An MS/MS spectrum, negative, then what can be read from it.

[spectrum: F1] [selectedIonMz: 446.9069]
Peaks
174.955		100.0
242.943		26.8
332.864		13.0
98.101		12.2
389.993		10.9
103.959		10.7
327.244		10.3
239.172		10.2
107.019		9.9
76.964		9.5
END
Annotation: Likely inorganic or metal-containing ion. Confidence 0.65. Eluted at 1257 s. Energy setting: 25.

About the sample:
Sample origin: Homo sapiens
MS platform: Thermo Q Exactive Orbitrap
Sample metadata: blank or medium control
Study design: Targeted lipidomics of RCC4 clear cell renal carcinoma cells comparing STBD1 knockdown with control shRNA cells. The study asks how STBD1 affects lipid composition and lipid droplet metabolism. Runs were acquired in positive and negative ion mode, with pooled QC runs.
Method: negative ion mode
Material: renal cancer cells
Extract: methanol-chloroform lipid extraction
Strain: RCC4
Medium: DMEM with 10% fetal bovine serum
Genotype: control shRNA (shNC)
Title: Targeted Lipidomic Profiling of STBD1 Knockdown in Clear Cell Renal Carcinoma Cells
